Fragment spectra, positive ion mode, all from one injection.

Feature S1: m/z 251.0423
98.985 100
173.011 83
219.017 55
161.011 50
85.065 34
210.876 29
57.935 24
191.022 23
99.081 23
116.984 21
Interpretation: Losses from the precursor: CH4O to 219.017. Small ions: 99.081 C6H11O+, 85.065 C5H9O+. No confident formula. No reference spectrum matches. The spectrum may be mixed. Retention 18.7 min. CE 32.

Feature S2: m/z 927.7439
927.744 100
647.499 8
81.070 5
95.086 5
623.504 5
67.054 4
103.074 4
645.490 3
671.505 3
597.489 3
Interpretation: Composition C59H100NaO6+; not identified further. Retention 18.7 min. CE 32.
Fragment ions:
- 67.054 C5H7+
- 81.070 C6H9+
- 95.086 C7H11+
- 103.074 C5H11O2+
- 597.489 C39H65O4+
- 623.504 C41H67O4+
- 645.490 C43H65O4+
- 927.744 C59H100NaO6+ (precursor)

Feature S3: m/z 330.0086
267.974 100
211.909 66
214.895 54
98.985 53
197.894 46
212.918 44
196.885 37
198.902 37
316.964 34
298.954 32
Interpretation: Reads as inorganic or metal-containing ion. Retention 18.7 min. CE 32.

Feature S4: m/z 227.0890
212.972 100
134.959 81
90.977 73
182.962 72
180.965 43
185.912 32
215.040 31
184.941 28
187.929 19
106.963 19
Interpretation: Reads as inorganic or metal-containing ion. The spectrum may be mixed. Retention 18.7 min. CE 32.

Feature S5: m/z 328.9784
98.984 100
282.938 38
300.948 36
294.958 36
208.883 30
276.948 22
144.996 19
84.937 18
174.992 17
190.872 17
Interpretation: Reads as inorganic or metal-containing ion. Retention 18.7 min. CE 32.

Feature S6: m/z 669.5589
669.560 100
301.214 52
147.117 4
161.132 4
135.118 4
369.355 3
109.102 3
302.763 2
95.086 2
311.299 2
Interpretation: A weak lead: CE 18:3, C45H74O2, [M+Na]+. Retention 18.7 min. CE 32.
Fragment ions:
- 95.086 C7H11+
- 109.102 C8H13+
- 147.117 C11H15+
- 161.132 C12H17+
- 301.214 C18H30NaO2+
- 669.560 C45H74NaO2+ (precursor)

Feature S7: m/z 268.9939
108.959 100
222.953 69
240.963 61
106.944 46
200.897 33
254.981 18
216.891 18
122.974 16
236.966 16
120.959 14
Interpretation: Reads as inorganic or metal-containing ion. Retention 18.7 min. CE 32.

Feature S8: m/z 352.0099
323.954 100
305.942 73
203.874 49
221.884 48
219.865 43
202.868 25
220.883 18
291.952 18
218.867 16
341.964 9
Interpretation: Reads as inorganic or metal-containing ion. The spectrum may be mixed. Retention 18.8 min. CE 32.

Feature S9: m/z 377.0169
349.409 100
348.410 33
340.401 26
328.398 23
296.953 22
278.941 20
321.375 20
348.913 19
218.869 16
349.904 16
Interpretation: Reads as inorganic or metal-containing ion. A better scan would help confirm this. Retention 18.8 min. CE 32.

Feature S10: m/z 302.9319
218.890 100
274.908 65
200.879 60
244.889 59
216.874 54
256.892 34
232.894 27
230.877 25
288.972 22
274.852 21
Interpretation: Reads as inorganic or metal-containing ion. The spectrum may be mixed. Retention 18.8 min. CE 32.

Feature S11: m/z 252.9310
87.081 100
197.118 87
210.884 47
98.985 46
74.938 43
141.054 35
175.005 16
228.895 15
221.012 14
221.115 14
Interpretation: Losses from the precursor: C3H6 to 210.884. No confident formula. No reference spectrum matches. The spectrum may be mixed. Retention 18.8 min. CE 32.

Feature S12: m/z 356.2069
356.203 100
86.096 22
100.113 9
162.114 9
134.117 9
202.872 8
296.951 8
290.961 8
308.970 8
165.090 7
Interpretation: Small ions: 100.113 C6H14N+, 86.096 C5H12N+. Commonly read as 86.096 (leucine or isoleucine immonium), though other structures fit. No confident formula. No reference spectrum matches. Retention 18.8 min. CE 32.

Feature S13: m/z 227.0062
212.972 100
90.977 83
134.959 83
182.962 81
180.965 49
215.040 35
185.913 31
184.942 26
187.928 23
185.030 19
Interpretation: Reads as inorganic or metal-containing ion. The spectrum may be mixed. Retention 18.8 min. CE 32.

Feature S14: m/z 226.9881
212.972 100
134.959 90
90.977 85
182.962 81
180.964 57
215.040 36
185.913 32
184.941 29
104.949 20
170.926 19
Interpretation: Reads as inorganic or metal-containing ion. The spectrum may be mixed. Retention 18.8 min. CE 32.

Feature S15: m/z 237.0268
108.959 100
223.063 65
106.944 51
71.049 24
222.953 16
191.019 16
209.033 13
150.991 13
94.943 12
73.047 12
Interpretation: Small ions: 71.049 C4H7O+. No confident formula. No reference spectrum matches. The spectrum may be mixed. Retention 18.8 min. CE 32.

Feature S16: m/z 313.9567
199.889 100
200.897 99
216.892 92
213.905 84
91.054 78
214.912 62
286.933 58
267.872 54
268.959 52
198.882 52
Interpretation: Reads as inorganic or metal-containing ion. Retention 18.8 min. CE 32.

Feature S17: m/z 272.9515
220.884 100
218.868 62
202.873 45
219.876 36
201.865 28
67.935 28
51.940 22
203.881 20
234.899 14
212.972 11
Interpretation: Reads as inorganic or metal-containing ion. The spectrum may be mixed. Retention 18.8 min. CE 32.

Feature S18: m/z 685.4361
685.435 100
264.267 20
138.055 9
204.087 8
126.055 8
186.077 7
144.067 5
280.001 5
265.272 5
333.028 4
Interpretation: Composition C42H63NaO4P+; not identified further. Another ion of the same compound would help confirm this. The spectrum may be mixed. Retention 18.8 min. CE 32.

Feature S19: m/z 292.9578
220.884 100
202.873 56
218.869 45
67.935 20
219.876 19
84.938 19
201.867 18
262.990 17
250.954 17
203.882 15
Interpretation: Reads as inorganic or metal-containing ion. Retention 18.8 min. CE 32.

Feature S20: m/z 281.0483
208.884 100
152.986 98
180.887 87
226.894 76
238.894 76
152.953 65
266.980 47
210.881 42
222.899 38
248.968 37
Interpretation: Reads as inorganic or metal-containing ion. Retention 18.8 min. CE 32.

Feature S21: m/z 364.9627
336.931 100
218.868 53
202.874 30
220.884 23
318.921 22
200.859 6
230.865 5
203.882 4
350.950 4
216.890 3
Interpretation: Reads as inorganic or metal-containing ion. Retention 18.8 min. CE 32.

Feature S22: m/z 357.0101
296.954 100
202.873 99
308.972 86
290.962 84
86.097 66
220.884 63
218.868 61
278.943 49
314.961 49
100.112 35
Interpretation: Reads as inorganic or metal-containing ion. Retention 18.8 min. CE 32.

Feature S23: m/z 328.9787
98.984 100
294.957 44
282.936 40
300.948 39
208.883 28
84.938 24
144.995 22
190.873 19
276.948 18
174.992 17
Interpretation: Reads as inorganic or metal-containing ion. Retention 18.8 min. CE 32.

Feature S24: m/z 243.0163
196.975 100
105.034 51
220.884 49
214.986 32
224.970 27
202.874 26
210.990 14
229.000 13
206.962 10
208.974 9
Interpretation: Reads as inorganic or metal-containing ion. Retention 18.8 min. CE 32.

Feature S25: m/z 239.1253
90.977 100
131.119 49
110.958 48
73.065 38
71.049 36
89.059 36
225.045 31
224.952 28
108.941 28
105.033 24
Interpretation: Small ions: 89.059 C4H9O2+, 73.065 C4H9O+, 71.049 C4H7O+. Commonly read as 89.059 (polyethylene glycol unit), though other structures fit. No confident formula. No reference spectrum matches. The spectrum may be mixed. Retention 18.8 min. CE 32.

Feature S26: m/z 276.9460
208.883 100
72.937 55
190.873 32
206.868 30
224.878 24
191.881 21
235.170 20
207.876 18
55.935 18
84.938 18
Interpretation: Reads as inorganic or metal-containing ion. Retention 18.8 min. CE 32.

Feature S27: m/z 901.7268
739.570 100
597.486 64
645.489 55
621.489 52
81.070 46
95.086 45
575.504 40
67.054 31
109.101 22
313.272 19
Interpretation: Composition C57H98NaO6+; not identified further. Class: Glycerolipids. A better scan would help confirm this. Retention 18.8 min. CE 32.
Fragment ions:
- 67.054 C5H7+
- 81.070 C6H9+
- 95.086 C7H11+
- 109.101 C8H13+
- 575.504 C37H67O4+
- 621.489 C41H65O4+

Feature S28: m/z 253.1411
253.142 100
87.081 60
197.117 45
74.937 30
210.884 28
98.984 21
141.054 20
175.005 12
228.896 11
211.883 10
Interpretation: Tentative composition C12H22NaO4+. The call may need more than this one scan. The spectrum may be mixed. Retention 18.8 min. CE 32.
Fragment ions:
- 87.081 C5H11O+
- 141.054 C7H9O3+
- 197.117 C11H17O3+
- 253.142 C12H22NaO4+ (precursor)

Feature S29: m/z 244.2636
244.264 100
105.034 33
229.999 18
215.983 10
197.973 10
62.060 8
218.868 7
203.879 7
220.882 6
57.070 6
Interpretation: Ion C15H34NO+, likely [M+H]+ of C15H33NO; structure open. The spectrum may be mixed. Retention 18.8 min. CE 32.

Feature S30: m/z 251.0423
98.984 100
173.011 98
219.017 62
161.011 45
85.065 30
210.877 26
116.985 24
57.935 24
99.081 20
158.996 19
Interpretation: Losses from the precursor: CH4O to 219.017. Small ions: 99.081 C6H11O+, 85.065 C5H9O+. No confident formula. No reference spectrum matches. The spectrum may be mixed. Retention 18.8 min. CE 32.

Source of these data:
Organism or sample type: Homo sapiens
MS platform: Thermo Q Exactive HF-X Orbitrap
Sample: birth outcome: Live birth; clinical group: low semen quality; material: seminal plasma; seminal quality: LSQ
Title: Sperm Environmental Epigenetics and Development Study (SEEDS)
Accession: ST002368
